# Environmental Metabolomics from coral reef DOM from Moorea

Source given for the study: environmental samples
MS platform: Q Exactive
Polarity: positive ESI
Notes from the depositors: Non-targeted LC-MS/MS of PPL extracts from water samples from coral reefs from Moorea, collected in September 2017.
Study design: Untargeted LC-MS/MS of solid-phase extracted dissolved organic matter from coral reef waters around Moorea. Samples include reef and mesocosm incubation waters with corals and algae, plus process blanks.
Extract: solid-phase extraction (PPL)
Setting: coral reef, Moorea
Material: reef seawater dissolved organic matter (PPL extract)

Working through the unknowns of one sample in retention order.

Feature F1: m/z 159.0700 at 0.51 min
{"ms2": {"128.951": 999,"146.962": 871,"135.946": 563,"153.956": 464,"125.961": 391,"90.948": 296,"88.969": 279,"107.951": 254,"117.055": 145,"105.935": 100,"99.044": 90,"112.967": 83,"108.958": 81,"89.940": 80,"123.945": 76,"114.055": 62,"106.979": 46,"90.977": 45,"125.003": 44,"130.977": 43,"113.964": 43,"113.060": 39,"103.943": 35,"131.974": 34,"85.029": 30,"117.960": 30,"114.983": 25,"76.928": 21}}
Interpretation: Likely inorganic or metal-containing ion. Estimated probability 0.80.

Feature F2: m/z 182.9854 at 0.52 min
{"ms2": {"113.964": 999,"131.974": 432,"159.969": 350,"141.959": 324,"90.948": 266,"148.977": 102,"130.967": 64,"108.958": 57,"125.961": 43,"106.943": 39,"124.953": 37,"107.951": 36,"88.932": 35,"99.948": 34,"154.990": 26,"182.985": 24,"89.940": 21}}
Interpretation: Likely inorganic or metal-containing ion. Estimated probability 0.80.

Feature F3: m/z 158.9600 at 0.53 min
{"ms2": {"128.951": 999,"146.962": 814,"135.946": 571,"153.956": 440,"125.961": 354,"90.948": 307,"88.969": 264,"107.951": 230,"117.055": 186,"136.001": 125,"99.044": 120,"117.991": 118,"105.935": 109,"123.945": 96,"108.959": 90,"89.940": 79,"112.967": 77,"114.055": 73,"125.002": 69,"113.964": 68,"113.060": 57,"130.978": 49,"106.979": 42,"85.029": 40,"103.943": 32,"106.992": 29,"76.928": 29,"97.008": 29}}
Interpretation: Likely inorganic or metal-containing ion. Estimated probability 0.80.

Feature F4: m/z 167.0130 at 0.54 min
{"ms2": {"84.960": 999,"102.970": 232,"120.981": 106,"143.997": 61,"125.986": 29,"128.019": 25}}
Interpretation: Likely inorganic or metal-containing ion. Estimated probability 0.80.

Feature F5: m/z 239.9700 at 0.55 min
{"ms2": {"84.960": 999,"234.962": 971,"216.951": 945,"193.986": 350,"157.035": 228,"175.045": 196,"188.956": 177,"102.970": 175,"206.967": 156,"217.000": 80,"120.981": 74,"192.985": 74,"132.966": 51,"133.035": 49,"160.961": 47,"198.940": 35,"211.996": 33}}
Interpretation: Likely inorganic or metal-containing ion. Estimated probability 0.80.

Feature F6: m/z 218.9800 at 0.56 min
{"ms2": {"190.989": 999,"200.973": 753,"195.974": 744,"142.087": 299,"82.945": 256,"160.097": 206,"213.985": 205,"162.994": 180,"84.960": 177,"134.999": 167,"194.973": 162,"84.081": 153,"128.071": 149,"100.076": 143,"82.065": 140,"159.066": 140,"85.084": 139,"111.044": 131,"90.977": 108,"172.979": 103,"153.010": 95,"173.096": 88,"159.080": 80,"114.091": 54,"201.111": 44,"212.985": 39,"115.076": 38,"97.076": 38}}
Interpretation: Likely inorganic or metal-containing ion. This scan alone may not settle the call. Estimated probability 0.78.

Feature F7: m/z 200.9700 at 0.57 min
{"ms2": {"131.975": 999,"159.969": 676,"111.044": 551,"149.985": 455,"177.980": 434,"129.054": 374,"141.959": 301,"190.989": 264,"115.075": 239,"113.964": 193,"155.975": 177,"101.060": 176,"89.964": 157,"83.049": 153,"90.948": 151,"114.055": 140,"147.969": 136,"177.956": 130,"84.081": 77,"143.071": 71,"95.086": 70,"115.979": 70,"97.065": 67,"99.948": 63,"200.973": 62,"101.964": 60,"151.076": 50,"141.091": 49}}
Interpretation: Likely iron adduct ion: FeC3H8NO4Na+. This scan alone may not settle the call. Estimated probability 0.92.

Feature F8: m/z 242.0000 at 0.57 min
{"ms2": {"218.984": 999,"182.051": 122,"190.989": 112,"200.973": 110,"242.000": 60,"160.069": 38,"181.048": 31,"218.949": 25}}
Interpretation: Likely inorganic or metal-containing ion. Estimated probability 0.80.

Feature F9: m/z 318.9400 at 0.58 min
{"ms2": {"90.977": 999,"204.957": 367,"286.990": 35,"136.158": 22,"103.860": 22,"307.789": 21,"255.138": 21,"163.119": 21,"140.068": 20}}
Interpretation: Likely inorganic or metal-containing ion. This scan alone may not settle the call. Estimated probability 0.78.

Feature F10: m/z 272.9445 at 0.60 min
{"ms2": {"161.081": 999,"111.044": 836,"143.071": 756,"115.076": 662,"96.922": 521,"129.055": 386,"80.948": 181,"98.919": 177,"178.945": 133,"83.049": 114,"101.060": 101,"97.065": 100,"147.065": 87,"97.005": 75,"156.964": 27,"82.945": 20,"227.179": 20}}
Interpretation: Likely inorganic or metal-containing ion. This scan alone may not settle the call. Estimated probability 0.78.

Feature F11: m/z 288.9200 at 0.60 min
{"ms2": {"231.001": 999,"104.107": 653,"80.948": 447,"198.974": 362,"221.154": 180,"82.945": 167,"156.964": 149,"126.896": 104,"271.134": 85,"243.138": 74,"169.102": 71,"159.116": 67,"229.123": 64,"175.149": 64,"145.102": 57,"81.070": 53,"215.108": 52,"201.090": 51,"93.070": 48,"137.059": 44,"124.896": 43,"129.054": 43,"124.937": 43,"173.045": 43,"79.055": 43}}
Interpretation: Likely inorganic or metal-containing ion. This scan alone may not settle the call. Estimated probability 0.77.

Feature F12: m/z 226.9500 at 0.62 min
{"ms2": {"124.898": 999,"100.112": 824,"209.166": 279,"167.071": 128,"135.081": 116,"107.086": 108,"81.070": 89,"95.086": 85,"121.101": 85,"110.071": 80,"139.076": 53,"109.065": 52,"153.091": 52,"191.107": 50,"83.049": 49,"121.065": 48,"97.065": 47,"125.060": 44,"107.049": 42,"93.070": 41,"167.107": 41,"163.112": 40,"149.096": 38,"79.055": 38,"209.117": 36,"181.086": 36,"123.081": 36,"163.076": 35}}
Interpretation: Likely inorganic or metal-containing ion. This scan alone may not settle the call. Estimated probability 0.78.

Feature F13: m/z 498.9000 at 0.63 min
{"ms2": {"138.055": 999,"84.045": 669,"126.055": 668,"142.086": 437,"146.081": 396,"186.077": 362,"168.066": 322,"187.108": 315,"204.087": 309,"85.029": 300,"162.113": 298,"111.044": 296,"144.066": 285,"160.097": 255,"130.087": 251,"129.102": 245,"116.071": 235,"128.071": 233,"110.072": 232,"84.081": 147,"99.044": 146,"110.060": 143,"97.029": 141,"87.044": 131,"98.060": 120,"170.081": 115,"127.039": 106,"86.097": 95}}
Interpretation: Likely inorganic or metal-containing ion. This scan alone may not settle the call. Estimated probability 0.59.

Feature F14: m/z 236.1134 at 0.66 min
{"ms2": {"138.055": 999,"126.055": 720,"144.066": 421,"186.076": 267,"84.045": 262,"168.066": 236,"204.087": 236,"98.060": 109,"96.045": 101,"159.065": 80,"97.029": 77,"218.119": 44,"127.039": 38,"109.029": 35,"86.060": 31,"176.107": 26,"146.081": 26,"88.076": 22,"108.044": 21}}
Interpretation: [M+H]+ of C9H17NO6; probably Methyl 2-acetamido-2-deoxy-glucopyranoside, COC1OC(CO)C(O)C(O)C1NC(C)=O or a near isomer. Estimated probability 0.77.
Peak assignments: m/z 84.045 C4H6NO+ loss of C5H12O5 | m/z 96.045 C5H6NO+ loss of C4H12O5 | m/z 97.029 C5H5O2+ loss of C4H13NO4 | m/z 98.060 C5H8NO+ loss of C4H10O5 | m/z 126.055 C6H8NO2+ loss of C3H10O4 | m/z 138.055 C7H8NO2+ loss of C2H10O4 | m/z 144.066 C6H10NO3+ loss of C3H8O3 | m/z 159.065 C7H11O4+ loss of C2H7NO2 | m/z 168.066 C8H10NO3+ loss of CH8O3 | m/z 186.076 C8H12NO4+ loss of CH6O2 | m/z 204.087 C8H14NO5+ loss of CH4O

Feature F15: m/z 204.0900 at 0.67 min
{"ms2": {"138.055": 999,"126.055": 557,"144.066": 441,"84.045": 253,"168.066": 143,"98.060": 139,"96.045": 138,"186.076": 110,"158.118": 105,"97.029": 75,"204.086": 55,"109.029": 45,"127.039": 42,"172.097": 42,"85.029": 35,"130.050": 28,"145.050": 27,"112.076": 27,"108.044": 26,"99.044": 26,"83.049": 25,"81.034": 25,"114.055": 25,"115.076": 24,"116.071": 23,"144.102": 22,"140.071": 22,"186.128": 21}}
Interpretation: Fragments with one fitting formula: 138.055 C7H8NO2+, 98.060 C5H8NO+, 96.045 C5H6NO+, 84.045 C4H6NO+. Possible markers: 84.045 (glutamate or glutamine fragment). Formula: undetermined. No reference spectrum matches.

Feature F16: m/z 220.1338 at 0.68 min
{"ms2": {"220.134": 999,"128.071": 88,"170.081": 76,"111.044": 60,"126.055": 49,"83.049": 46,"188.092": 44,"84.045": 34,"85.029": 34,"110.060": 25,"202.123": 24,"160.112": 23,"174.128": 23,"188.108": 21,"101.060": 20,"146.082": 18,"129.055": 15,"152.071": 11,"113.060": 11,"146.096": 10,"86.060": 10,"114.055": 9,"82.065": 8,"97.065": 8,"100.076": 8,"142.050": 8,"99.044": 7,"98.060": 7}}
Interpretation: Ion C13H18NO2+, likely [M+H]+ of C13H17NO2; structure open. Estimated probability 0.77.
Peak assignments: m/z 82.065 C5H8N+ loss of C8H10O2 | m/z 83.049 C5H7O+ loss of C8H11NO | m/z 84.045 C4H6NO+ loss of C9H12O | m/z 85.029 C4H5O2+ loss of C9H13N | m/z 86.060 C4H8NO+ loss of C9H10O | m/z 97.065 C6H9O+ loss of C7H9NO | m/z 98.060 C5H8NO+ loss of C8H10O | m/z 99.044 C5H7O2+ loss of C8H11N | m/z 100.076 C5H10NO+ loss of C8H8O | m/z 101.060 C5H9O2+ loss of C8H9N | m/z 110.060 C6H8NO+ loss of C7H10O | m/z 111.044 C6H7O2+ loss of C7H11N | m/z 113.060 C6H9O2+ loss of C7H9N | m/z 114.055 C5H8NO2+ loss of C8H10 | m/z 126.055 C6H8NO2+ loss of C7H10 | m/z 128.071 C6H10NO2+ loss of C7H8 | m/z 146.096 C10H12N+ loss of C3H6O2 | m/z 152.071 C8H10NO2+ loss of C5H8 | m/z 160.112 C11H14N+ loss of C2H4O2 | m/z 174.128 C12H16N+ loss of CH2O2 | m/z 188.108 C12H14NO+ loss of CH4O | m/z 202.123 C13H16NO+ loss of H2O | m/z 220.134 precursor

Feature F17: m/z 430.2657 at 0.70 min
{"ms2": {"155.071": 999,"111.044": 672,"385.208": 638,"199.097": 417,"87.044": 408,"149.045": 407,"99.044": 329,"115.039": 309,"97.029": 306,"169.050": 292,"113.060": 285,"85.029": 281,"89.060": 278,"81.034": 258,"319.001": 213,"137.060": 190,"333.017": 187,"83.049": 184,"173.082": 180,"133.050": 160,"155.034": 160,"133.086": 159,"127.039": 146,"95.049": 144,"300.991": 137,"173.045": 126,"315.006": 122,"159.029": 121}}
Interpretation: Ion C18H40NO10+, likely [M+NH4]+ of C18H36O10; structure open. This scan alone may not settle the call. Estimated probability 0.86.
Peak assignments: m/z 81.034 C5H5O+ | m/z 83.049 C5H7O+ | m/z 85.029 C4H5O2+ | m/z 87.044 C4H7O2+ | m/z 89.060 C4H9O2+ | m/z 95.049 C6H7O+ | m/z 97.029 C5H5O2+ | m/z 99.044 C5H7O2+ | m/z 111.044 C6H7O2+ | m/z 113.060 C6H9O2+ | m/z 115.039 C5H7O3+ | m/z 127.039 C6H7O3+ | m/z 133.050 C5H9O4+ | m/z 133.086 C6H13O3+ | m/z 137.060 C8H9O2+ | m/z 149.045 C5H9O5+ | m/z 155.034 C7H7O4+ | m/z 155.071 C8H11O3+ | m/z 159.029 C6H7O5+ | m/z 169.050 C8H9O4+ | m/z 173.045 C7H9O5+ | m/z 173.082 C8H13O4+ | m/z 199.097 C10H15O4+ | m/z 385.208 C16H33O10+ loss of C2H7N

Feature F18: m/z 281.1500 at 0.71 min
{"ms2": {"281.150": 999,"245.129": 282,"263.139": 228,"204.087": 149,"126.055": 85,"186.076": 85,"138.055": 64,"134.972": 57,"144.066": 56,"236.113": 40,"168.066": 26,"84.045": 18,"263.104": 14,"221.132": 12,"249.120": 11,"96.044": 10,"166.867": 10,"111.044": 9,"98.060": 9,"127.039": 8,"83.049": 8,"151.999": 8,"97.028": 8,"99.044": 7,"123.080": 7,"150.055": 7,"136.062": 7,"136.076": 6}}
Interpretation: Best ion formula, uncertain: C14H21N2O4+. Estimated probability 0.76.
Peak assignments: m/z 84.045 C4H6NO+ loss of C10H15NO3 | m/z 126.055 C6H8NO2+ loss of C8H13NO2 | m/z 138.055 C7H8NO2+ loss of C7H13NO2 | m/z 144.066 C6H10NO3+ loss of C8H11NO | m/z 168.066 C8H10NO3+ loss of C6H11NO | m/z 186.076 C8H12NO4+ loss of C6H9N | m/z 245.129 C14H17N2O2+ loss of 2 H2O | m/z 263.139 C14H19N2O3+ loss of H2O | m/z 281.150 precursor

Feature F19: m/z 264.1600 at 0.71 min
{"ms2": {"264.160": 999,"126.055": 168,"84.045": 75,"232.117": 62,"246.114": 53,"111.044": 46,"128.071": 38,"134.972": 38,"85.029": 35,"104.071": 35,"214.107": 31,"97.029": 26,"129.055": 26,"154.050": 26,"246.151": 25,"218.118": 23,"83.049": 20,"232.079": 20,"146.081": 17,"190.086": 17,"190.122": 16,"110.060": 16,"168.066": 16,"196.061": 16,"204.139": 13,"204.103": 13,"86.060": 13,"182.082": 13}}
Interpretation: Best ion formula, uncertain: C15H22NO3+. Estimated probability 0.76.
Peak assignments: m/z 83.049 C5H7O+ loss of C10H15NO2 | m/z 84.045 C4H6NO+ loss of C11H16O2 | m/z 85.029 C4H5O2+ loss of C11H17NO | m/z 86.060 C4H8NO+ loss of C11H14O2 | m/z 97.029 C5H5O2+ loss of C10H17NO | m/z 104.071 C4H10NO2+ loss of C11H12O | m/z 110.060 C6H8NO+ loss of C9H14O2 | m/z 111.044 C6H7O2+ loss of C9H15NO | m/z 126.055 C6H8NO2+ loss of C9H14O | m/z 128.071 C6H10NO2+ loss of C9H12O | m/z 129.055 C6H9O3+ loss of C9H13N | m/z 146.081 C6H12NO3+ loss of C9H10 | m/z 154.050 C7H8NO3+ loss of C8H14 | m/z 168.066 C8H10NO3+ loss of C7H12 | m/z 182.082 C9H12NO3+ loss of C6H10 | m/z 190.086 C11H12NO2+ loss of C4H10O | m/z 190.122 C12H16NO+ loss of C3H6O2 | m/z 204.103 C12H14NO2+ loss of C3H8O | m/z 204.139 C13H18NO+ loss of C2H4O2 | m/z 218.118 C13H16NO2+ loss of C2H6O | m/z 264.160 precursor
